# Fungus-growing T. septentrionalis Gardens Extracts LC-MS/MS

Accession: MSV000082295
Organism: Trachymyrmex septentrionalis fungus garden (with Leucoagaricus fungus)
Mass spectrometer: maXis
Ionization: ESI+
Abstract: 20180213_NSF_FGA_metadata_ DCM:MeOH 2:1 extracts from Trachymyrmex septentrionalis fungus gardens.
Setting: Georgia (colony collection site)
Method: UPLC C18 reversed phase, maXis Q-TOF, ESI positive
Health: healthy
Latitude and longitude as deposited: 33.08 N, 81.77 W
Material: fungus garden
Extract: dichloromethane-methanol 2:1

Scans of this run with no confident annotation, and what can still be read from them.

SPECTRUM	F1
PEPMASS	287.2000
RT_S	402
121.0143 / 2418, 137.0099 / 1753, 153.0038 / 1179, 155.0198 / 921, 157.1010 / 3757 (C12H13+), 171.0129 / 1118,
185.1328 / 571 (C14H17+), 241.1951 / 9999 (C18H25+), 242.1947 / 2013
-> Best ion formula, uncertain: C19H27O2+. This ion alone may not settle the call. (p = 0.82)

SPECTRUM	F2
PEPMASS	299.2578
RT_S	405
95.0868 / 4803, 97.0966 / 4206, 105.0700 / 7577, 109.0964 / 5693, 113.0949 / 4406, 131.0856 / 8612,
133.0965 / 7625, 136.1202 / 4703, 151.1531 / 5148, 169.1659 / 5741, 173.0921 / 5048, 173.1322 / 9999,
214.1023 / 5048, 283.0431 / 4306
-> Best ion formula, uncertain: C18H35O3+. Much of the strong signal is not assigned to this ion.

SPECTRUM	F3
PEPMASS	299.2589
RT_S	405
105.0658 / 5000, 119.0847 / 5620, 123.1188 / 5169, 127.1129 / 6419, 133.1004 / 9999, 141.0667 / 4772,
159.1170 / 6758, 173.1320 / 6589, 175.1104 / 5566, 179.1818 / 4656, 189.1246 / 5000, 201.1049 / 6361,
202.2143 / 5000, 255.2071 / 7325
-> Best ion formula, uncertain: C18H35O3+. Much of the strong signal is not assigned to this ion.

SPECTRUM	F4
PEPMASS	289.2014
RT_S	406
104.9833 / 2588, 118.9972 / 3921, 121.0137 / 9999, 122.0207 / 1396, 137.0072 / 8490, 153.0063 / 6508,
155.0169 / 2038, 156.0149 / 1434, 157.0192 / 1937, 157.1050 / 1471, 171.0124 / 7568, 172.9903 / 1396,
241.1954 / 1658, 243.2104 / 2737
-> Formula: undetermined. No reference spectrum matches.

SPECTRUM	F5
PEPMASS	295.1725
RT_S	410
95.0512 / 1023, 103.0594 / 1139, 105.0707 / 4411 (C8H9+), 107.0842 / 1457, 109.1005 / 1872 (C8H13+), 133.0645 / 9999 (C9H9O+),
134.0699 / 2519, 135.0818 / 6533 (C9H11O+), 165.0374 / 6108 (C9H9OS+), 166.0429 / 2046, 175.1106 / 1052 (C12H15O+), 179.0573 / 1100,
217.0108 / 1110, 282.1154 / 1274
-> Best ion formula, uncertain: C17H27O2S+. (p = 0.57)

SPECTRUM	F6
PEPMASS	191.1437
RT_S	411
105.0729 / 887, 106.0612 / 515, 117.0709 / 812 (C9H9+), 119.0863 / 695 (C9H11+), 146.0698 / 720, 147.0808 / 3889 (C10H11O+),
148.0881 / 1662 (C10H12O+•), 149.0894 / 509, 161.0948 / 1402, 163.1106 / 1129 (C11H15O+), 174.0983 / 546, 175.1117 / 3305 (C12H15O+),
176.1206 / 720 (C12H16O+•), 191.1435 / 9999 (C13H19O+ (precursor))
-> Best ion formula, uncertain: C13H19O+. This scan alone may not settle the call. (p = 0.78)

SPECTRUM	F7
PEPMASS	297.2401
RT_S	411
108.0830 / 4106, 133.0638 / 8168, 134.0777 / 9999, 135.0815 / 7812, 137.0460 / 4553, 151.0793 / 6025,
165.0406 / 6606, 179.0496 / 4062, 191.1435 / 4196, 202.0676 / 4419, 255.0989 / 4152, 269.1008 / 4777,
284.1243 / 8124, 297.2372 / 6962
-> Formula: undetermined. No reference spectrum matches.

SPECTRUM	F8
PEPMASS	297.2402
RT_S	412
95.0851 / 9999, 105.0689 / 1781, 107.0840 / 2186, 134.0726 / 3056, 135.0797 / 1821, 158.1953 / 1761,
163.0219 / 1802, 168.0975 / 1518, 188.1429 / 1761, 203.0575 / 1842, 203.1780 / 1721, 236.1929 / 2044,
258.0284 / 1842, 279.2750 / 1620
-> Formula candidates: C18H33O3+ (36% of fragment height). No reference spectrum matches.

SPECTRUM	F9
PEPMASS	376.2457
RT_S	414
109.1009 / 1009 (C8H13+), 136.1392 / 613, 164.1035 / 1230 (C8H15NNaO+), 204.0980 / 628 (C10H15NNaO2+), 209.0421 / 468, 225.1303 / 468,
236.1846 / 464 (C11H26NO4+), 237.1633 / 546 (C18H21+), 264.1207 / 2734 (C12H19NNaO4+), 286.2637 / 494, 308.7217 / 510, 316.2247 / 2539 (C18H31NNaO2+),
317.2257 / 623, 376.2437 / 9999 (C20H35NNaO4+ (precursor))
-> Best ion formula, uncertain: C20H35NNaO4+. This scan alone may not settle the call. (p = 0.78)

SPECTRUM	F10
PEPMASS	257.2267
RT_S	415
105.0691 / 2284 (C8H9+), 111.0786 / 446, 111.1194 / 406, 131.1009 / 471, 133.0532 / 1022, 133.1019 / 9999 (C10H13+),
134.1091 / 695, 138.8843 / 402, 149.0470 / 1367, 150.0431 / 768, 167.0558 / 1022, 211.0662 / 454,
220.1416 / 432
-> Best ion formula, uncertain: C19H29+. (p = 0.57)

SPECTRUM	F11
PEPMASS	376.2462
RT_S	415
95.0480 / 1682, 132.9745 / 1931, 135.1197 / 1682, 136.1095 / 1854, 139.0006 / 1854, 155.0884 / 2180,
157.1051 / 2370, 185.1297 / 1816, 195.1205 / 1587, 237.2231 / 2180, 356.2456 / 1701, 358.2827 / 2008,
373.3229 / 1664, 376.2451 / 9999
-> Best ion formula, uncertain: C20H35NNaO4+. This scan alone may not settle the call.

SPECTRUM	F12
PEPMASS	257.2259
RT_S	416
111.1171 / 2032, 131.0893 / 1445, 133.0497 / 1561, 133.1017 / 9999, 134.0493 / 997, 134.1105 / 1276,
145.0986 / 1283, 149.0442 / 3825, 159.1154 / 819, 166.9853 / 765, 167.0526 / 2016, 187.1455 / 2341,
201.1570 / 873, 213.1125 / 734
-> Best ion formula, uncertain: C19H29+. Much of the strong signal is not assigned to this ion.

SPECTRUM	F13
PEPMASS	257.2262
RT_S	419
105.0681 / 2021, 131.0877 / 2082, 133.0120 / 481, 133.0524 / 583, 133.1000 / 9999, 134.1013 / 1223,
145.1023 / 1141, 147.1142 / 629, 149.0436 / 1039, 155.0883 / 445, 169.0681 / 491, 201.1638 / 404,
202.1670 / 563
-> Best ion formula, uncertain: C19H29+. May be an in-source fragment.

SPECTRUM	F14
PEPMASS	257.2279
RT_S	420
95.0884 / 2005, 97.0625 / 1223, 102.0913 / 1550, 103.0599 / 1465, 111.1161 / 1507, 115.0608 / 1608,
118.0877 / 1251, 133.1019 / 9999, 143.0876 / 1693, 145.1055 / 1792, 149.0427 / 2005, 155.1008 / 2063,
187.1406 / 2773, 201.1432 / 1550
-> Low-mass fragments fit 133.1019 C10H13+, 111.1161 C8H15+. Formula: undetermined. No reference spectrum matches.

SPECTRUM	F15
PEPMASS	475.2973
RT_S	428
251.0458 / 9999 (C12H12O4P+), 252.0509 / 1010, 307.1110 / 7704 (C16H20O4P+), 308.1109 / 2358, 363.1705 / 5810 (C20H28O4P+), 364.1726 / 1143
-> Likely formula C28H43O4P ([M+H]+, ion C28H44O4P+). Likely class: Organic phosphoric acids and derivatives. (p = 0.88).
Candidates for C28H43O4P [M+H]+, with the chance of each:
- 30% bis(2,4-ditert-butylphenyl) hydrogen phosphate, CC(C)(C)c1ccc(OP(=O)(O)Oc2ccc(C(C)(C)C)cc2C(C)(C)C)c(C(C)(C)C)c1
- 7% bis(2,6-ditert-butylphenyl) hydrogen phosphate, CC(C)(C)c1cccc(C(C)(C)C)c1OP(=O)(O)Oc1c(C(C)(C)C)cccc1C(C)(C)C
- 4% CC(C)(C)CC(C)(C)c1ccc(OP(=O)(O)Oc2ccc(C(C)(C)CC(C)(C)C)cc2)cc1
- 3% bis(3,5-ditert-butylphenyl) hydrogen phosphate, CC(C)(C)c1cc(OP(=O)(O)Oc2cc(C(C)(C)C)cc(C(C)(C)C)c2)cc(C(C)(C)C)c1
- 56% not listed

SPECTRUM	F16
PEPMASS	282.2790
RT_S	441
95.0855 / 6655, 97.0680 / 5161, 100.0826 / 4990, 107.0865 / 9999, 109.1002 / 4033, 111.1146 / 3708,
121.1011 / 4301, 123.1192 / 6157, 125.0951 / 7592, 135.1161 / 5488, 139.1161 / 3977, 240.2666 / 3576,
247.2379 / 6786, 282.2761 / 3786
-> A weak lead: FA 18:1 amide, C18H35NO, [M+H]+.

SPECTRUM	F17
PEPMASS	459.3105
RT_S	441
107.0845 / 2314 (C8H11+), 135.1174 / 1507 (C10H15+), 147.1172 / 2003 (C11H15+), 149.1321 / 9223 (C11H17+), 173.0960 / 2418 (C12H13O+), 191.1061 / 4577 (C12H15O2+),
199.1467 / 1814, 219.2108 / 4702 (C16H27+), 220.2162 / 1756, 227.1399 / 1437, 231.1408 / 1722, 245.1534 / 2510 (C16H21O2+),
315.2320 / 9999 (C21H31O2+), 457.3518 / 2212
-> Likely formula C28H42O5 ([M+H]+, ion C28H43O5+). (p = 0.83).
Candidates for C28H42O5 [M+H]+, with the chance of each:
- 19% Chaxine B, CC(C)C(C)C=CC(C)C1CCC2C(=CC(=O)OC3(C)CCC(O)CC3=O)C(=O)CCC21C
- 81% not listed

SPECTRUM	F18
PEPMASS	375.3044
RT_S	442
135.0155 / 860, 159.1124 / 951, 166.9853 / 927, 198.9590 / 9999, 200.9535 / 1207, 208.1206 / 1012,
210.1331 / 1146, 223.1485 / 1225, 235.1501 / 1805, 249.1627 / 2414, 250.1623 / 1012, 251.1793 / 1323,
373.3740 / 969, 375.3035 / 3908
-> Formula: undetermined. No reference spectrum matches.

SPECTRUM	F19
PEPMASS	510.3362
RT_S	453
105.0707 / 757 (C8H9+), 161.0949 / 1872, 191.1456 / 923, 239.1432 / 9999 (C17H19O+), 240.1479 / 1477, 241.1494 / 519,
295.2067 / 3794 (C21H27O+), 296.2104 / 1147, 344.2029 / 485 (C24H26NO+)
-> Likely formula C35H40O2 ([M+NH4]+, ion C35H44NO2+). (p = 0.71)

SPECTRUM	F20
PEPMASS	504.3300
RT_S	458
190.1208 / 1152 (C10H17NNaO+), 208.1323 / 1072, 216.1001 / 1055 (C11H15NNaO2+), 218.1178 / 895 (C13H16NO2+), 236.1293 / 2097 (C13H18NO3+), 237.1233 / 686,
254.1398 / 1125 (C13H20NO4+), 332.1901 / 1035, 388.2451 / 886 (C21H35NNaO4+), 392.2034 / 1451 (C19H31NNaO6+), 444.3067 / 4367 (C25H43NNaO4+), 445.3129 / 1052,
502.3051 / 752, 504.3285 / 9999 (C27H47NNaO6+ (precursor))
-> Likely formula C27H47NO6 ([M+Na]+, ion C27H47NNaO6+). This scan alone may not settle the call. (p = 0.87)

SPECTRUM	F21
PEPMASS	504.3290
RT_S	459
162.1285 / 564 (C11H16N+), 190.1241 / 1276 (C12H16NO+), 208.1313 / 1197 (C10H19NNaO2+), 216.1008 / 734, 234.1174 / 756, 236.1293 / 2243 (C13H18NO3+),
237.1304 / 813, 254.1421 / 1553, 332.1868 / 523, 388.2451 / 1005 (C21H35NNaO4+), 442.2911 / 536 (C25H41NNaO4+), 444.3091 / 3869 (C25H43NNaO4+),
445.3129 / 870, 504.3293 / 9999 (C27H47NNaO6+ (precursor))
-> Best ion formula, uncertain: C27H47NNaO6+. (p = 0.61)

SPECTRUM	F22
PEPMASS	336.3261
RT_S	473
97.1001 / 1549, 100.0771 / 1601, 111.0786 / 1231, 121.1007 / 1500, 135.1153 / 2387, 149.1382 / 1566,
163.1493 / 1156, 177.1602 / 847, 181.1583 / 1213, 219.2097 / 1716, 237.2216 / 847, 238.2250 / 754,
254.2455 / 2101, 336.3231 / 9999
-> Low-mass fragments fit 163.1493 C12H19+, 97.1001 C7H13+. Formula: undetermined. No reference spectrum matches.

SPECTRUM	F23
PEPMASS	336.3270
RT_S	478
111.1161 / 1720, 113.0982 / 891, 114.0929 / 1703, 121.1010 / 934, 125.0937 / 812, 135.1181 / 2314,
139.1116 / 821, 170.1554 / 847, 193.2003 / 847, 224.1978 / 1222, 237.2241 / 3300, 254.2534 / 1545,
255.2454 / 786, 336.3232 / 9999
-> Low-mass fragments fit 170.1554 C10H20NO+, 135.1181 C10H15+, 121.1010 C9H13+, 111.1161 C8H15+. Formula: undetermined. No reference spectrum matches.

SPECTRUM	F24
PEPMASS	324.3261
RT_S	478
242.2483 / 9999 (C15H32NO+), 243.2508 / 1626, 324.3277 / 2154 (C21H42NO+ (precursor))
-> Likely formula C21H41NO ([M+H]+, ion C21H42NO+). This scan alone may not settle the call. (p = 0.89)

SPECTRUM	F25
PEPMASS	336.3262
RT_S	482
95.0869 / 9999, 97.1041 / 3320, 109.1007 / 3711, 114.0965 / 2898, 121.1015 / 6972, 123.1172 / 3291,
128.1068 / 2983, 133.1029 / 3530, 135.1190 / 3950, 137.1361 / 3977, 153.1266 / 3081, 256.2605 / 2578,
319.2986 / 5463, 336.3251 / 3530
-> Ion formula C22H42NO+; adduct and structure open.

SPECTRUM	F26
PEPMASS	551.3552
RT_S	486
117.0346 / 797 (C8H5O+), 167.9910 / 950, 185.0816 / 6336 (C9H13O4+), 186.0843 / 857, 187.0827 / 1182, 223.0753 / 876 (C15H11O2+),
229.0041 / 797, 238.0740 / 837, 327.1078 / 1913 (C13H20NaO8+), 439.2342 / 3349, 491.3337 / 790 (C27H48NaO6+), 549.3500 / 1076,
549.4515 / 1163, 551.3602 / 9999 (C29H52NaO8+ (precursor))
-> Likely formula C29H52O8 ([M+Na]+, ion C29H52NaO8+). This scan alone may not settle the call. (p = 0.74)

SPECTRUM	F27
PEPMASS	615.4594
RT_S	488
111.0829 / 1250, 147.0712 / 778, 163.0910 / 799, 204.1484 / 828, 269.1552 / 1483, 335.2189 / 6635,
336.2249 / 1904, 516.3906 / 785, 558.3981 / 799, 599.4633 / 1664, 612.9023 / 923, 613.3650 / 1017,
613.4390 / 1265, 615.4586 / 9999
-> Best ion formula, uncertain: C36H64NaO6+.

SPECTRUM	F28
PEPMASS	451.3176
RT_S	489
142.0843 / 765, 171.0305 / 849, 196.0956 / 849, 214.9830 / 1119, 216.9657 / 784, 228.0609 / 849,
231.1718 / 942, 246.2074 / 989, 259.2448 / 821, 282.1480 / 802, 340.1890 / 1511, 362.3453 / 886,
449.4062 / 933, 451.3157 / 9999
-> Ion formula C28H44NaO3+; adduct and structure open. This ion alone may not settle the call.

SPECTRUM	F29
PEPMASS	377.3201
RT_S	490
107.0842 / 1066, 142.0787 / 1095 (C11H10+•), 149.1337 / 1208 (C11H17+), 157.1010 / 9999 (C12H13+), 158.1050 / 867, 159.1176 / 4899 (C12H15+),
171.1167 / 1278 (C13H15+), 183.1182 / 745 (C14H15+), 197.1304 / 519, 211.1473 / 564 (C16H19+), 235.1553 / 526, 251.1807 / 596 (C19H23+),
252.1830 / 589, 377.3196 / 3811 (C28H41+ (precursor))
-> Best ion formula, uncertain: C28H41+. (p = 0.75)
